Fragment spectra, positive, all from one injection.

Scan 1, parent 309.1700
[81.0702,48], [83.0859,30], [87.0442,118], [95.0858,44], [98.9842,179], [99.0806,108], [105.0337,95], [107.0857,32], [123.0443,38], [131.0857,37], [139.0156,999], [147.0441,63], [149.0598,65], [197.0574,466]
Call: Small ions: 99.0806 C6H11O+, 87.0442 C4H7O2+. No formula scored well. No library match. Retention 9.9 min.

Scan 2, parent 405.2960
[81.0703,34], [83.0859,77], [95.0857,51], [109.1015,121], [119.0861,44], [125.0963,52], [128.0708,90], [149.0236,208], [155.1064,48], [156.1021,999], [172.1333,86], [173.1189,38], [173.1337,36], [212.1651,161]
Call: Small ions: 172.1333 C9H18NO2+, 156.1021 C8H14NO2+, 128.0708 C6H10NO2+, 125.0963 C8H13O+, 109.1015 C8H13+, 95.0857 C7H11+, 83.0859 C6H11+. Candidate ion formulas, none certain: C20H41N2O6+ (score 0.50, explains 93%). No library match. Retention 10.6 min.

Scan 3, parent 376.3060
[81.0701,335] = C6H9+, [83.0856,23], [87.0443,76] = C4H7O2+, [89.0598,999], [95.0856,311] = C7H11+, [101.0963,53] = C6H13O+, [103.0755,38], [107.0704,42] = C4H11O3+, [137.1326,340] = C10H17+, [145.1224,910] = C8H17O2+, [155.1431,267] = C10H19O+, [163.1322,84] = C8H19O3+, [241.1799,216], [359.2793,27]
Call: Best ion formula, uncertain: C20H42NO5+. Retention 11.0 min.

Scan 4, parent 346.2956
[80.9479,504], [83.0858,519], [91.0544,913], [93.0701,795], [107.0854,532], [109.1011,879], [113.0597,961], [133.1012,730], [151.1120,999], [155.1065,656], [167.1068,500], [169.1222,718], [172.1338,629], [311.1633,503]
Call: Candidate ion formulas, none certain: C19H40NO4+ (score 0.55, explains 70%). If C19H40NO4+: peaks explained: 172.1338 C9H18NO2+, 169.1222 C10H17O2+, 167.1068 C10H15O2+, 155.1065 C9H15O2+, 151.1120 C10H15O+, 133.1012 C10H13+, 113.0597 C6H9O2+, 109.1011 C8H13+, 107.0854 C8H11+, 93.0701 C7H9+, 91.0544 C7H7+, 83.0858 C6H11+. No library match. Retention 9.4 min.

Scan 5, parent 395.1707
[83.0495,90] = C5H7O+, [111.0442,538] = C6H7O2+, [115.0755,293] = C6H11O2+, [119.0493,999] = C8H7O+, [129.0547,233] = C6H9O3+, [143.0705,375] = C7H11O3+, [147.0443,560] = C9H7O2+, [155.0704,544] = C8H11O3+, [161.0811,356] = C7H13O4+, [173.0811,524] = C8H13O4+, [187.0968,856] = C9H15O4+, [191.0703,106] = C11H11O3+, [217.1074,983] = C10H17O5+ (loss of C10H10O3), [249.1323,71]
Call: Best ion formula, uncertain: C20H27O8+. Retention 8.8 min.

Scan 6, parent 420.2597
[83.0494,31], [97.0649,54] = C6H9O+, [109.1012,27], [111.0441,163] = C6H7O2+, [115.0756,174] = C6H11O2+, [117.0547,289] = C5H9O3+, [129.0546,78] = C6H9O3+, [129.0911,999] = C7H13O2+, [143.0704,173] = C7H11O3+, [161.0811,202] = C7H13O4+, [199.1328,46] = C11H19O3+, [229.1078,29], [243.1590,24], [371.2068,24]
Call: Best ion formula, uncertain: C20H38NO8+. Retention 10.1 min.

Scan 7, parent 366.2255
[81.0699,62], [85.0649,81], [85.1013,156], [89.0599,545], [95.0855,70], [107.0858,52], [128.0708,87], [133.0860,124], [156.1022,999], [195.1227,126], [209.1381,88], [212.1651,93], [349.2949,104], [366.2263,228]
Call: Small ions: 156.1022 C8H14NO2+, 133.0860 C6H13O3+, 128.0708 C6H10NO2+, 107.0858 C8H11+, 95.0855 C7H11+, 89.0599 C4H9O2+, 85.1013 C6H13+, 85.0649 C5H9O+, 81.0699 C6H9+. Often a marker: 89.0599 (polyethylene glycol unit); isomers are possible. No formula scored well. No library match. Retention 10.6 min.

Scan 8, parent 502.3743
[85.1014,119] = C6H13+, [87.0442,218] = C4H7O2+, [89.0598,999], [107.0855,106] = C8H11+, [123.1171,143] = C9H15+, [133.0860,659], [147.0806,146] = C10H11O+, [153.0912,493] = C9H13O2+, [169.1224,552] = C10H17O2+, [177.1124,252], [209.1537,227] = C13H21O2+, [215.1277,127] = C11H19O4+, [253.1799,179] = C15H25O3+, [283.1754,96] = C12H27O7+
Call: Ion C27H52NO7+, likely [M+NH4]+ of C27H48O7; structure open. Retention 10.2 min.

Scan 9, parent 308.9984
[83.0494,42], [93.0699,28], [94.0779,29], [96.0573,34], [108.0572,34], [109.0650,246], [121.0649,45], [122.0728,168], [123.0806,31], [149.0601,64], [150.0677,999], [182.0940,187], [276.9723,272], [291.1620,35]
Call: Losses from the precursor: CH4O to 276.9723. Candidate ion formulas, none certain: C11H10BrN4O2+ (score 0.27, explains 80%); C14H10ClO4S+ (score 0.10, explains 80%). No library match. Retention 7.8 min.

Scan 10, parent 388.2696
[81.0700,123] = C6H9+, [83.0858,185] = C6H11+, [85.0649,204] = C5H9O+, [95.0857,226] = C7H11+, [107.0856,129] = C8H11+, [109.1013,114] = C8H13+, [113.0599,143] = C6H9O2+, [113.0962,222] = C7H13O+, [141.0911,129] = C8H13O2+, [156.1021,999] = C8H14NO2+, [221.1532,271], [239.1641,503] = C14H23O3+ (loss of C6H15NO3), [243.2145,173], [339.2542,158]
Call: Best ion formula, uncertain: C20H38NO6+. Retention 10.6 min.

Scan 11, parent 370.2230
[83.0858,163] = C6H11+, [95.0855,125] = C7H11+, [97.0651,200] = C6H9O+, [97.1011,135] = C7H13+, [111.1171,192] = C8H15+, [117.0547,701] = C5H9O3+, [121.1011,160] = C9H13+, [139.1119,654] = C9H15O+, [143.1429,305] = C9H19O+, [151.0757,130] = C9H11O2+, [171.1381,999] = C10H19O2+ (loss of C9H13NO4), [183.1016,136] = C10H15O3+ (loss of C9H17NO3), [211.0967,331] = C11H15O4+ (loss of C8H17NO2), [352.3004,157]
Call: Best ion formula, uncertain: C19H32NO6+. Retention 9.9 min.

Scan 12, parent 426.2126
[87.0442,296] = C4H7O2+, [93.0701,180] = C7H9+, [95.0856,245] = C7H11+, [99.0439,196] = C5H7O2+, [109.0647,198] = C7H9O+, [133.0863,178] = C6H13O3+, [153.0909,212] = C9H13O2+, [155.0706,393] = C8H11O3+, [161.0599,999] = C10H9O2+, [163.0753,219] = C10H11O2+, [189.1278,194] = C13H17O+, [217.1075,178] = C10H17O5+, [408.3275,300], [409.1513,255]
Call: Ion C21H32NO8+, likely [M+NH4]+ of C21H28O8; structure open. Retention 9.6 min.

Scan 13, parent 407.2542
[95.0855,46] = C7H11+, [105.0335,191] = C7H5O+, [107.0855,51] = C8H11+, [109.1013,51] = C8H13+, [111.0442,60] = C6H7O2+, [112.1121,241] = C7H14N+, [128.0704,57] = C6H10NO2+, [156.1021,441] = C8H14NO2+, [175.1117,46] = C12H15O+, [187.0966,54] = C9H15O4+, [188.0993,49], [233.1177,60] = C14H17O3+ (loss of C8H18N2O2), [262.1440,999] = C15H20NO3+ (loss of C7H15NO2), [265.1441,52] = C15H21O4+ (loss of C7H14N2O)
Call: Best ion formula, uncertain: C22H35N2O5+. Retention 10.6 min.

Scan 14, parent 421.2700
[81.0699,41] = C6H9+, [93.0699,47] = C7H9+, [95.0858,49] = C7H11+, [105.0704,42] = C8H9+, [107.0855,44] = C8H11+, [109.0651,62] = C7H9O+, [109.1014,46] = C8H13+, [128.0709,66] = C6H10NO2+, [130.1229,43] = C7H16NO+, [156.1022,999] = C8H14NO2+, [212.1648,184] = C12H22NO2+, [276.1613,74], [353.1689,48], [361.1758,193]
Call: Ion C23H37N2O5+, likely [M+H]+ of C23H36N2O5; structure open. Retention 10.3 min.
Candidates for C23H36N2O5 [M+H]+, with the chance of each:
  0.38 COC(=O)C1C2CCC(C2)N1C(=O)C(NC(=O)OC(C)(C)C)C12CCC(CC1)CC2
  0.03 COC(=O)C1CCN(CC(O)COc2cccc(CN(C)C3CCOCC3)c2)CC1
  0.59 not listed

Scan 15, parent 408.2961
[81.0701,207] = C6H9+, [85.0650,999] = C5H9O+, [87.0442,357] = C4H7O2+, [89.0598,818] = C4H9O2+, [99.0806,612] = C6H11O+, [137.0968,221] = C9H13O+, [139.1118,590] = C9H15O+, [157.1221,227] = C9H17O2+, [169.1225,205] = C10H17O2+, [171.1381,640] = C10H19O2+, [173.1174,733] = C9H17O3+, [183.1744,302] = C12H23O+, [187.1335,359] = C10H19O3+, [255.1956,486]
Call: Ion C20H42NO7+, likely [M+NH4]+ of C20H38O7; structure open. Retention 9.8 min.

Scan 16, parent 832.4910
[87.0441,37], [89.0599,197] = C4H9O2+, [99.0442,999] = C5H7O2+, [99.0804,22], [133.0860,115] = C6H13O3+, [143.0702,41] = C7H11O3+, [177.1119,39], [231.1231,21]
Call: Ion C38H74NO18+, likely [M+NH4]+ of C38H70O18; structure open. Retention 8.7 min.

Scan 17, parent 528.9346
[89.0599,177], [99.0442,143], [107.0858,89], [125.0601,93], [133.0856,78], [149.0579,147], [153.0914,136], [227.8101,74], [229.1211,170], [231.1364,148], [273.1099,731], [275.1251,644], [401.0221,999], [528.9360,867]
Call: Small ions: 125.0601 C7H9O2+, 107.0858 C8H11+, 99.0442 C5H7O2+, 89.0599 C4H9O2+. Often a marker: 89.0599 (polyethylene glycol unit); isomers are possible. No formula scored well. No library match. Retention 9.5 min.

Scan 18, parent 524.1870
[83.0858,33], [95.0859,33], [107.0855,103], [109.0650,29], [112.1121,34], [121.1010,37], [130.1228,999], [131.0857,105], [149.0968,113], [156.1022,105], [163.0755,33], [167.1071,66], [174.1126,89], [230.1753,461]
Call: Small ions: 174.1126 C8H16NO3+, 167.1071 C10H15O2+, 156.1022 C8H14NO2+, 149.0968 C10H13O+, 131.0857 C10H11+, 130.1228 C7H16NO+, 107.0855 C8H11+. Candidate ion formulas, none certain: C35H26NO4+ (score 0.39, explains 91%); C23H30N3O11+ (score 0.23, explains 94%). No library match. Retention 11.0 min.

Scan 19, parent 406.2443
[81.0702,57] = C6H9+, [83.0494,75] = C5H7O+, [97.0650,86] = C6H9O+, [111.0442,326] = C6H7O2+, [115.0755,999] = C6H11O2+, [117.0549,76] = C5H9O3+, [129.0547,134] = C6H9O3+, [141.0911,109] = C8H13O2+, [143.0704,475] = C7H11O3+, [155.0708,70] = C8H11O3+, [155.1427,133] = C10H19O+, [161.0810,555] = C7H13O4+, [217.1066,68] = C10H17O5+ (loss of C9H19NO3), [389.1814,55]
Call: Best ion formula, uncertain: C19H36NO8+. Retention 9.2 min.

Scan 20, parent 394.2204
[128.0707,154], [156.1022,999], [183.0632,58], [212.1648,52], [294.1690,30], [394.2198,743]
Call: Small ions: 156.1022 C8H14NO2+, 128.0707 C6H10NO2+. Candidate ion formulas, none certain: C19H33NNaO6+ (score 0.20, explains 96%). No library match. Retention 10.2 min.

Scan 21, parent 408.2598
[87.0441,155] = C4H7O2+, [89.0597,75] = C4H9O2+, [103.0389,74] = C4H7O3+, [111.0443,279] = C6H7O2+, [115.0756,147] = C6H11O2+, [129.0548,113] = C6H9O3+, [143.0705,139] = C7H11O3+, [155.0705,457] = C8H11O3+, [161.0811,127] = C7H13O4+, [187.0968,999] = C9H15O4+, [187.1330,906] = C10H19O3+, [275.1132,307], [341.1962,85] = C18H29O6+ (loss of CH9NO2), [359.2072,72] = C18H31O7+ (loss of CH7NO)
Call: Ion C19H38NO8+, likely [M+NH4]+ of C19H34O8; structure open. Retention 10.2 min.

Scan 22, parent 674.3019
[111.0441,280] = C6H7O2+, [115.0756,159] = C6H11O2+, [129.0548,136] = C6H9O3+, [143.0703,168] = C7H11O3+, [155.0704,819] = C8H11O3+, [161.0812,156] = C7H13O4+, [187.0966,999] = C9H15O4+, [193.0495,311] = C10H9O4+, [217.1069,215] = C10H17O5+, [237.0756,287] = C12H13O5+, [281.1023,608] = C14H17O6+, [409.1504,248] = C20H25O9+, [423.1648,152] = C21H27O9+, [453.1754,262] = C22H29O10+
Call: Best ion formula, uncertain: C31H48NO15+. Retention 9.3 min.

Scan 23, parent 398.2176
[83.0494,137] = C5H7O+, [105.0337,626] = C7H5O+, [107.0853,151] = C8H11+, [111.0444,382] = C6H7O2+, [115.0753,254] = C6H11O2+, [129.0547,195] = C6H9O3+, [143.0703,227] = C7H11O3+, [149.0601,999] = C9H9O2+, [161.0812,169] = C7H13O4+, [177.0549,290] = C10H9O3+, [187.0967,226] = C9H15O4+, [215.1278,197] = C11H19O4+ (loss of C9H13NO3), [239.0918,205] = C12H15O5+ (loss of C8H17NO2), [331.1176,153]
Call: Ion C20H32NO7+, likely [M+NH4]+ of C20H28O7; structure open. A better scan would help confirm this. Retention 9.5 min.
Candidates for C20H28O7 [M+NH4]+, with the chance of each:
  0.13 O=C(O)CCCCCCCC(=O)OCCOCCOC(=O)c1ccccc1 (in silico)
  0.87 not listed

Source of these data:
Source given for the study: environmental samples
Acquired on: Q Exactive
Study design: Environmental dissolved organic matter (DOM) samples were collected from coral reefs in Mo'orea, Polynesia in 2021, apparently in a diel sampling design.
Setting: coral reef
Material: reef water dissolved organic matter
Title: Moorea2021 Diel PearlJam Recharge
Keywords: Coral reefs, DOM
Repository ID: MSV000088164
